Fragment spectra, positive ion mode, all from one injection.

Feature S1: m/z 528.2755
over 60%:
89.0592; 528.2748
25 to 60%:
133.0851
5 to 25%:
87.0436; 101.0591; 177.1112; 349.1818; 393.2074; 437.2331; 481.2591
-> By mass alone: 133.0851 C6H13O3+, 101.0591 C5H9O2+, 89.0592 C4H9O2+, 87.0436 C4H7O2+. Possible markers: 133.0851 (polyethylene glycol unit), 89.0592 (polyethylene glycol unit). Retention 5.2 min.

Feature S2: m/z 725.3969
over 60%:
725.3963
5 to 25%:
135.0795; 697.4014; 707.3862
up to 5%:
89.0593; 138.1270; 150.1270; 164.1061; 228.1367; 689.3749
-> Mass differences fit H2O to 707.3862, CO to 697.4014, 2 H2O to 689.3749. By mass alone: 164.1061 C10H14NO+, 150.1270 C10H16N+, 138.1270 C9H16N+, 135.0795 C9H11O+, 89.0593 C4H9O2+. Formula candidates: C40H57N2O10+ (96% of fragment height). Retention 5.8 min.

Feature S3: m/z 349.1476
over 60%:
117.0539 [C5H9O3+]
5 to 25%:
75.0439 [C3H7O2+]; 113.0590 [C6H9O2+]; 159.0644 [C7H11O4+]; 173.0800 [C8H13O4+]; 191.0903 [C8H15O5+]; 233.1007 [C10H17O6+]
-> Ion formula probably C15H25O9+. Retention 5.6 min.
Structure candidates, most likely first: CC(=O)OCC(O)COCC(COCC(O)COC(C)=O)OC(C)=O as [M+H-H2O]+ (17%); O=C(O)CCCC1OC(CCCC(=O)O)OC(CCCC(=O)O)O1 as [M+H]+ (5%); other (78%)

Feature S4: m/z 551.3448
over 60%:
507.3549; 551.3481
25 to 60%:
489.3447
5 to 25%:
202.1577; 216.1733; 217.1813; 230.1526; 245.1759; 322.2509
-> Mass differences fit CO2 to 507.3549. Formula candidates: C33H47N2O5+ (92% of fragment height). If right, neutral C33H46N2O5, [M+H]+. Assuming C33H47N2O5+: peaks explained: 507.3549 C32H47N2O3+, 489.3447 C32H45N2O2+, 322.2509 C23H32N+, 230.1526 C15H20NO+, 216.1733 C15H22N+, 202.1577 C14H20N+. Retention 5.7 min.

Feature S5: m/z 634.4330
over 60%:
89.0592 [C4H9O2+]
25 to 60%:
103.0747 [C5H11O2+]; 133.0851 [C6H13O3+]; 147.1006 [C7H15O3+]
5 to 25%:
87.0436 [C4H7O2+]; 101.0591 [C5H9O2+]; 177.1111 [C8H17O4+]; 191.1265 [C9H19O4+]
up to 5%:
161.1163 [C8H17O3+]; 205.1421 [C10H21O4+]
-> Ion C29H64NO13+, likely [M+NH4]+ of C29H60O13; structure open. Likely class: Organooxygen compounds. Retention 6.1 min.
Structure candidates for C29H60O13 [M+NH4]+, most likely first: CCCCOCCOCCOCCOCCOCCOCCOCCOCCOCCOCCOCCOCCOC (14%); other (86%)

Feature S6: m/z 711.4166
over 60%:
693.4069 [C40H57N2O8+ (loss of H2O)]; 711.4172 [C40H59N2O9+ precursor]
25 to 60%:
135.0795 [C9H11O+]; 675.3962 [C40H55N2O7+ (loss of 2 H2O)]
5 to 25%:
95.0485 [C6H7O+]; 107.0849 [C8H11+]; 109.1005 [C8H13+]; 657.3861 [C40H53N2O6+ (loss of 3 H2O)]
up to 5%:
93.0693 [C7H9+]; 97.0642 [C6H9O+]
-> Ion formula probably C40H59N2O9+. Retention 6.1 min.

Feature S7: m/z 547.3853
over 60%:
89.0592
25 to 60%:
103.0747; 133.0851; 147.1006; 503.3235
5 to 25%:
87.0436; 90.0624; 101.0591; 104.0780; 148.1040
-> By mass alone: 147.1006 C7H15O3+, 133.0851 C6H13O3+, 103.0747 C5H11O2+, 101.0591 C5H9O2+, 89.0592 C4H9O2+, 87.0436 C4H7O2+. Possible markers: 133.0851 (polyethylene glycol unit), 89.0592 (polyethylene glycol unit). Retention 5.8 min.

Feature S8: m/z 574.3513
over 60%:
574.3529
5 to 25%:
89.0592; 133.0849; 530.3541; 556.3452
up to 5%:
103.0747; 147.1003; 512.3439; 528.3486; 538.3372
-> By mass alone: 147.1003 C7H15O3+, 133.0849 C6H13O3+, 103.0747 C5H11O2+, 89.0592 C4H9O2+. Possible markers: 133.0849 (polyethylene glycol unit), 89.0592 (polyethylene glycol unit). Retention 6.0 min.

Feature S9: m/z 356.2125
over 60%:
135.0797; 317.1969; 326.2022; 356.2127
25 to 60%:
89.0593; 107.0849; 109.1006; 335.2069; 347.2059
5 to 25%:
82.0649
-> Mass differences fit CH2O to 326.2022. By mass alone: 135.0797 C9H11O+, 109.1006 C8H13+, 107.0849 C8H11+, 89.0593 C4H9O2+, 82.0649 C5H8N+. Possible markers: 89.0593 (polyethylene glycol unit). Retention 5.5 min.

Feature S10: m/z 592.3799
over 60%:
140.1061 [C8H14NO+]; 592.3810 [C33H54NO8+ precursor]
5 to 25%:
87.0436 [C4H7O2+]; 89.0592; 103.0383 [C4H7O3+]; 122.0957 [C8H12N+]; 133.0851; 574.3715 [C33H52NO7+ (loss of H2O)]
up to 5%:
101.0591 [C5H9O2+]; 177.1113
-> Ion formula probably C33H54NO8+. A better scan would help confirm this. Retention 5.2 min.

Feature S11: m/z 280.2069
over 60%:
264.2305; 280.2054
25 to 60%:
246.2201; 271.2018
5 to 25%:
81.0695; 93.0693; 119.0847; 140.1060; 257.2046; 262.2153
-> Mass differences fit H2S to 246.2201. By mass alone: 119.0847 C9H11+, 93.0693 C7H9+, 81.0695 C6H9+. Retention 5.0 min.

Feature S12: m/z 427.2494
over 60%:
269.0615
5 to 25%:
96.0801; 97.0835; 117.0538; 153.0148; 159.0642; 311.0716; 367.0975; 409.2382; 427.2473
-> Ion formula probably C22H36NO7+. The selected precursor is its M+1 isotope peak. Retention 5.9 min.

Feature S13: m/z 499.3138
over 60%:
108.0800 [C7H10N+]; 194.0799 [C10H12NO3+]
25 to 60%:
79.0539 [C6H7+]
5 to 25%:
82.0647 [C5H8N+]; 93.0693 [C7H9+]; 95.0849 [C7H11+]; 105.0692 [C8H9+]; 107.0848 [C8H11+]; 150.0903 [C9H12NO+]; 499.3113 [C29H43N2O5+ precursor]
-> Ion formula probably C29H43N2O5+. Retention 5.9 min.

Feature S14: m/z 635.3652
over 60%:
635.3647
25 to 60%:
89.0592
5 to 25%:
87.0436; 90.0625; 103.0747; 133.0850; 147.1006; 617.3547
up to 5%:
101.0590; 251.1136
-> Mass differences fit H2O to 617.3547. By mass alone: 147.1006 C7H15O3+, 133.0850 C6H13O3+, 103.0747 C5H11O2+, 101.0590 C5H9O2+, 89.0592 C4H9O2+, 87.0436 C4H7O2+. Possible markers: 133.0850 (polyethylene glycol unit), 89.0592 (polyethylene glycol unit). Retention 6.0 min.

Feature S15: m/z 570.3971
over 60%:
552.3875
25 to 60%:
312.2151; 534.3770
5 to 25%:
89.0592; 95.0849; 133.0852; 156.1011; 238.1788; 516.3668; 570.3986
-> Ion C31H56NO8+, likely [M+H]+ of C31H55NO8; structure open. Retention 5.8 min.

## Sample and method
Source given for the study: environmental samples
Acquired on: Q Exactive
Material: sea spray aerosol
Bloom: 2
Time: time point A
Setting: BEAST 2018 mesocosm experiment
Dataset: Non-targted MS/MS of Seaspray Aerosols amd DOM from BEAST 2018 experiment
Tags: DOM, Seaspray, Aerosol
MassIVE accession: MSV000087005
